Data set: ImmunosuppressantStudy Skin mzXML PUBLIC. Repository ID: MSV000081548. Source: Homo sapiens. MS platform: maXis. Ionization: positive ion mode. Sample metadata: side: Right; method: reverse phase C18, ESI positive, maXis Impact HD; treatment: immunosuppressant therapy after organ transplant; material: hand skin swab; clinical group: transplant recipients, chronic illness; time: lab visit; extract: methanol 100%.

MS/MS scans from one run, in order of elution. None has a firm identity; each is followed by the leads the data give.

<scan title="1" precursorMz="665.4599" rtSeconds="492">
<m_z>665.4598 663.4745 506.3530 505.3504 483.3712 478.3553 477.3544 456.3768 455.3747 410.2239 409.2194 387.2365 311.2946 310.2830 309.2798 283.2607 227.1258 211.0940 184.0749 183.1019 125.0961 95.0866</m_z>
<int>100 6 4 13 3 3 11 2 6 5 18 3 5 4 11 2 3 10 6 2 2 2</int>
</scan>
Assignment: No annotation.

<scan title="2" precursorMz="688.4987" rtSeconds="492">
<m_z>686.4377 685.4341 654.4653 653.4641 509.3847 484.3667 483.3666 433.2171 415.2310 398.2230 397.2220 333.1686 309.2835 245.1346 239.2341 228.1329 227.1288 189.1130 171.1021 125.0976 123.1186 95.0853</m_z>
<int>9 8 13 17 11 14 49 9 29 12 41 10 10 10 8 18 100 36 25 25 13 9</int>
<ann>"" "" "" "C37H65O9+ loss of H2O + NH3" "C30H53O6+" "" "C28H51O6+" "" "C21H35O8+" "" "" "C19H25O5+" "" "" "" "" "C12H19O4+" "C9H17O4+" "C9H15O3+" "" "" "C7H11+"</ann>
</scan>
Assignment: Best ion formula, uncertain: C37H70NO10+.

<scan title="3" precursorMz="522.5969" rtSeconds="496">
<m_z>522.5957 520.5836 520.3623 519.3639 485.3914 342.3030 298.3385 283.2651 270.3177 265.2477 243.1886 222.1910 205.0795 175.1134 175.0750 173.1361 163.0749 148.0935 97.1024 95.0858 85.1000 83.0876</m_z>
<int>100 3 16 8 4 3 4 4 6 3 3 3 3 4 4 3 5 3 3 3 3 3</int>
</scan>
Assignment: Best ion formula, uncertain: C36H76N+.

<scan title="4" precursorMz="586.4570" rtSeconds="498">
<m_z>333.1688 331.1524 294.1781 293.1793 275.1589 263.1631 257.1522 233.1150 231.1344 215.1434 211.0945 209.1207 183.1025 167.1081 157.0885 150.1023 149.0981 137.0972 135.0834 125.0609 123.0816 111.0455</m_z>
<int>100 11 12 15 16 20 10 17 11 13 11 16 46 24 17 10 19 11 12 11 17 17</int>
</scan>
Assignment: Small ions: 150.1023 C8H12N3+.

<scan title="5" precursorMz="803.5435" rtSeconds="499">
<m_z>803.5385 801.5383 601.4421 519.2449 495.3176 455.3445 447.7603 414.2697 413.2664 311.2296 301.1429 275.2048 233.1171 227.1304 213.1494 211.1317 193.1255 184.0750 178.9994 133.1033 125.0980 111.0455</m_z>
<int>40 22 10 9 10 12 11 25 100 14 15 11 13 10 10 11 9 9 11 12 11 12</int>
<ann>"precursor" "" "C35H62NaO6+" "" "" "" "" "" "" "" "" "" "C14H17O3+" "" "C12H21O3+" "" "" "" "" "" "" ""</ann>
</scan>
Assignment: Best ion formula, uncertain: C48H76NaO8+. Confidence 0.79.

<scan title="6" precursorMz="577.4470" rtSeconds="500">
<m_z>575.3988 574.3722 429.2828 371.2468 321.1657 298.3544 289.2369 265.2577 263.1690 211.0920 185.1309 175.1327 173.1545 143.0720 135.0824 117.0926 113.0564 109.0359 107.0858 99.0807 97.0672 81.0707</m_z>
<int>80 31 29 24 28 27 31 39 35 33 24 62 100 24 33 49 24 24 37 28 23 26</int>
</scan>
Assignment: Best ion formula, uncertain: C35H61O6+.

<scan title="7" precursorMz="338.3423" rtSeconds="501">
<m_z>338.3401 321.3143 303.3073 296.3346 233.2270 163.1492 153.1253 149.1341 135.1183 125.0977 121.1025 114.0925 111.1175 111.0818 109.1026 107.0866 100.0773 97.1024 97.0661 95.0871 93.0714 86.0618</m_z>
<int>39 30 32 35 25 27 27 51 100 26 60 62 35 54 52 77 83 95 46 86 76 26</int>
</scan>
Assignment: Composition C22H44NO+; not identified further. This scan alone may not settle the call.

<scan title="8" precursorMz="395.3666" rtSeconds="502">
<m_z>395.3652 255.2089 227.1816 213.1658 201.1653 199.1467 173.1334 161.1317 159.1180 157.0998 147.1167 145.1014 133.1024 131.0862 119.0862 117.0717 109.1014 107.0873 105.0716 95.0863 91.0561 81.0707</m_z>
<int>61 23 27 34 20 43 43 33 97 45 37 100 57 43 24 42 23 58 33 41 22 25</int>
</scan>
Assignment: Composition C29H47+; not identified further. This scan alone may not settle the call.

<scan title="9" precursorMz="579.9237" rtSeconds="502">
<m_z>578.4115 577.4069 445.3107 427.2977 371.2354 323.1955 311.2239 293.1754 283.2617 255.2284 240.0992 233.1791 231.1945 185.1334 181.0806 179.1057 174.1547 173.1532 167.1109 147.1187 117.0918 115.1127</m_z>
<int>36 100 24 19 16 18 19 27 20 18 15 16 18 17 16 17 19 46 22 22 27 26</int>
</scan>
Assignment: Small ions: 117.0918 C6H13O2+, 115.1127 C7H15O+.

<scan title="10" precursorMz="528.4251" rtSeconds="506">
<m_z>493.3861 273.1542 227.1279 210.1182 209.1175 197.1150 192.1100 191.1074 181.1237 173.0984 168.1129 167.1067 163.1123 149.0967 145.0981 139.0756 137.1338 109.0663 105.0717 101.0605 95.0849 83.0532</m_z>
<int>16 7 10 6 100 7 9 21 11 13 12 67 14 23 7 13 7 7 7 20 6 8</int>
<ann>"C30H53O5+ loss of H2O + NH3" "" "C12H19O4+" "" "C12H17O3+" "" "" "C12H15O2+" "" "" "" "C10H15O2+" "C11H15O+" "C10H13O+" "" "C8H11O2+" "" "" "" "C5H9O2+" "C7H11+" ""</ann>
</scan>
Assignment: Ion C30H58NO6+, likely [M+NH4]+ of C30H54O6; structure open. Confidence 0.78.

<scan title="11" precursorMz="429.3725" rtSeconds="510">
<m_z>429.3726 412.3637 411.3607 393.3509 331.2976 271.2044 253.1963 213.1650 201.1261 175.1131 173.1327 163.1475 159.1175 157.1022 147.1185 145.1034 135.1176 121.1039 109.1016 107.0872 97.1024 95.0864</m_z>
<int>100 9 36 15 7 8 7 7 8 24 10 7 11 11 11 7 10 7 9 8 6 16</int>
<ann>"precursor" "" "C29H47O+ loss of H2O" "C29H45+ loss of 2 H2O" "C23H39O+ loss of C6H10O" "C19H27O+" "" "C16H21+" "" "" "C13H17+" "C12H19+" "C12H15+" "C12H13+" "" "" "C10H15+" "" "C8H13+" "" "" "C7H11+"</ann>
</scan>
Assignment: [M+H]+ of C29H48O2; a weak lead is CCC(CCC(C)C1CCC2C3C(=O)C=C4CC(O)CCC4(C)C3CCC12C)C(C)C or something close to it. Confidence 0.50.
Ranked candidates for C29H48O2 [M+H]+: 0.24 CCC(CCC(C)C1CCC2C3C(=O)C=C4CC(O)CCC4(C)C3CCC12C)C(C)C; 0.10 6alpha-hydroxystigmast-4-en-3-one, CCC(CCC(C)C1CCC2C3CC(O)C4=CC(=O)CCC4(C)C3CCC12C)C(C)C; 0.05 CCC(CCC(C)C1CCC2C3C(C=O)=C4CC(O)CCC4(C)C3CCC12C)C(C)C; 0.61 none of these

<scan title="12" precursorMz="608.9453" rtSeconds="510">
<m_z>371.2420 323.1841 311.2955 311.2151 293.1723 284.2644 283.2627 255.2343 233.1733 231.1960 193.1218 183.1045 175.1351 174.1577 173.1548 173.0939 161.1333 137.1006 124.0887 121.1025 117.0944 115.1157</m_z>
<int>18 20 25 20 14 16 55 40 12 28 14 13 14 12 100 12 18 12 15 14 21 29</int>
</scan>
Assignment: Small ions: 173.1548 C10H21O2+, 161.1333 C12H17+.

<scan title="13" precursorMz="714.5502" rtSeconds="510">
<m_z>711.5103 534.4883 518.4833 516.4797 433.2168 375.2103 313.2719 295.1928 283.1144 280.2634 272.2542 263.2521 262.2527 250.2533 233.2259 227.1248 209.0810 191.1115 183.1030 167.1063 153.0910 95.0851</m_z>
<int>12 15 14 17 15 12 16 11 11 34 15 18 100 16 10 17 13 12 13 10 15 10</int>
<ann>"" "C34H64NO3+" "C38H62+•" "C34H62NO2+" "" "" "C19H37O3+" "C20H25NO+•" "" "C18H34NO+" "" "" "C18H32N+" "C17H32N+" "C17H29+" "" "C11H13O4+" "" "" "C10H15O2+" "C9H13O2+" "C7H11+"</ann>
</scan>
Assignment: A weak lead: HexCer 34:2;O3, C40H75NO9, [M+H]+. Confidence 0.67.

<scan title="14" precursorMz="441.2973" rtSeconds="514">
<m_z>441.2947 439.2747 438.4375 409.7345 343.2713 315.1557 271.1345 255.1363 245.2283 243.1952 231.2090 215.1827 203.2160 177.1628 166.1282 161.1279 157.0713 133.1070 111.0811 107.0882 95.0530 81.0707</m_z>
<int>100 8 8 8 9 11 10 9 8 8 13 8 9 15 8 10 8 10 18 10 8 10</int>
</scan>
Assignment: [M+Na]+ of C26H42O4; best candidate, uncertain: Maxacalcitol, C=C1C(=CC=C2CCCC3(C)C2CCC3C(C)OCCC(C)(C)O)CC(O)CC1O.

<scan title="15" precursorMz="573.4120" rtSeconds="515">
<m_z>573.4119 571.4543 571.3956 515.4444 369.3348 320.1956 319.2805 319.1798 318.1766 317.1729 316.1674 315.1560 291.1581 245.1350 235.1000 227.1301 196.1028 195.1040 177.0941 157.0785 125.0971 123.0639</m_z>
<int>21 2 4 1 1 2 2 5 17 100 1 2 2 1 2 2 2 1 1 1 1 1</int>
<ann>"precursor" "" "" "" "" "" "" "" "" "C17H26NaO4+" "" "" "" "" "" "" "" "" "" "" "" ""</ann>
</scan>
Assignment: Ion C33H58NaO6+, likely [M+Na]+ of C33H58O6; structure open. Confidence 0.89.

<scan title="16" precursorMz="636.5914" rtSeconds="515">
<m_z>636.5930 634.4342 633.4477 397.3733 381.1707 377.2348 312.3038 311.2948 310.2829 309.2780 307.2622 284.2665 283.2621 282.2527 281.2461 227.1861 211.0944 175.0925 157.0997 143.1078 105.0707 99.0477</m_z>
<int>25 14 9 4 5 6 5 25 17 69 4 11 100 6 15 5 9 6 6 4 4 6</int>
<ann>"precursor" "" "" "" "" "" "" "C20H39O2+" "" "C20H37O2+" "C20H35O2+" "" "C18H35O2+" "" "C18H33O2+" "" "" "" "" "" "C8H9+" ""</ann>
</scan>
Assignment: Ion C40H78NO4+, likely [M]+ of C40H78NO4; structure open. Class: Fatty Acyls. Confidence 0.82.
Ranked candidates for C40H78NO4 [M]+: 0.21 CCCCCCCCC=CCCCCCCCC(=O)OCC[N+](C)(C)CCOC(=O)CCCCCCCCCCCCCCC (in silico); 0.79 none of these

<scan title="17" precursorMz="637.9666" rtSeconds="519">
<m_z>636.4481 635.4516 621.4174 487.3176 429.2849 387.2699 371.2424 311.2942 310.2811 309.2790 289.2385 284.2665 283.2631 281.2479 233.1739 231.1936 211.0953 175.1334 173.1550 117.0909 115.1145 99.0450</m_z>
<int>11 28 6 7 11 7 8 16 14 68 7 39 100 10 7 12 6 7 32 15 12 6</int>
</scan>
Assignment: Small ions: 99.0450 C5H7O2+.

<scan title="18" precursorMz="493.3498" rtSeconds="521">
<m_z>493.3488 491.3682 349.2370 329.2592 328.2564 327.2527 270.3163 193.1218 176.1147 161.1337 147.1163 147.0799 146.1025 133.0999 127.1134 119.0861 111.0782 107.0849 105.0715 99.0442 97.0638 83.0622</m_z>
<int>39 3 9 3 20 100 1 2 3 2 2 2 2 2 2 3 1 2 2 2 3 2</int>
<ann>"precursor" "" "C19H34NaO4+" "" "" "" "" "" "" "" "" "" "" "" "" "" "" "" "" "" "" ""</ann>
</scan>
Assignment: Best ion formula, uncertain: C27H50NaO6+.

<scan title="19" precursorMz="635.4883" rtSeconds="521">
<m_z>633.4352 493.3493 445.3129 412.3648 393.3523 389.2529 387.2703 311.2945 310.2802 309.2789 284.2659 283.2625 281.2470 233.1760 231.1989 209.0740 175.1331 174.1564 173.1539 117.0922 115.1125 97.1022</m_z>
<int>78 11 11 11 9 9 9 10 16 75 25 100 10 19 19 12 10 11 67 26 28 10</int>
<ann>"" "C29H49O6+" "" "" "" "C20H37O7+" "" "C20H39O2+" "" "C20H37O2+" "" "C18H35O2+" "C18H33O2+" "C12H25O4+" "" "" "C9H19O3+" "" "C10H21O2+" "" "C7H15O+" "C7H13+"</ann>
</scan>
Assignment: Best ion formula, uncertain: C38H67O7+. This scan alone may not settle the call. Confidence 0.84.

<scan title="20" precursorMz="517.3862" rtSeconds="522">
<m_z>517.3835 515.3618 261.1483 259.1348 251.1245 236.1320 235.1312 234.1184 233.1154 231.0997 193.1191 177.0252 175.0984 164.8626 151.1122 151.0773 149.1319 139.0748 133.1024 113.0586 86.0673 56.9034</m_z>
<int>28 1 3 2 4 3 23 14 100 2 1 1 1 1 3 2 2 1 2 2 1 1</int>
<ann>"precursor" "" "" "" "" "" "C12H20NaO3+" "" "C12H18NaO3+" "" "" "" "" "" "" "" "" "" "" "" "" ""</ann>
</scan>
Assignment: Ion C30H54NaO5+, likely [M+Na]+ of C30H54O5; structure open. Confidence 0.86.

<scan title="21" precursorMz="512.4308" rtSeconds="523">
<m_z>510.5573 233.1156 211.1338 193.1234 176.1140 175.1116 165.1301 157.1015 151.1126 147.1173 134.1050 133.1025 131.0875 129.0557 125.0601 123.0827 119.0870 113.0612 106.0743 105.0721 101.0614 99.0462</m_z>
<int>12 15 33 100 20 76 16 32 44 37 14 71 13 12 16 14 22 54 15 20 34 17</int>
<ann>"" "" "C12H19O3+" "C12H17O2+" "" "C12H15O+" "" "C12H13+" "C10H15O+" "C11H15+" "" "" "" "C6H9O3+" "C7H9O2+" "" "" "" "" "" "" ""</ann>
</scan>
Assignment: Ion C30H58NO5+, likely [M+NH4]+ of C30H54O5; structure open. This scan alone may not settle the call. Confidence 0.72.

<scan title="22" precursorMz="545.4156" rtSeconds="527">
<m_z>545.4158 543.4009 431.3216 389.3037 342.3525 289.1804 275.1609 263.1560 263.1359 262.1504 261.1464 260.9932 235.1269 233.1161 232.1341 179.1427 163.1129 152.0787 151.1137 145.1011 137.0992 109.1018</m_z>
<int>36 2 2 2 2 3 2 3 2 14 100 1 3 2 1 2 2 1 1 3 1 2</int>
<ann>"precursor" "" "" "" "" "" "" "" "" "" "C14H22NaO3+" "" "" "" "" "" "" "" "" "" "" ""</ann>
</scan>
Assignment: Ion C32H58NaO5+, likely [M+Na]+ of C32H58O5; structure open. Confidence 0.85.
Ranked candidates for C32H58O5 [M+Na]+: 0.04 CCCCCCCCCCCCCCCCCC(=O)OC1CCC(C)C23OC(C)C(CC(O)C12C)C3O (in silico); 0.03 CCCCCCCCCCCCCCCCCC(=O)OC1CCC(O)C2CC(=O)OC(C)CCCCC12 (in silico); 0.03 CCCCCCCCCCCCCCCCCOC1OC2OC3(C)CCC4C(C)CCC(C1C)C24OO3 (in silico); 0.90 none of these
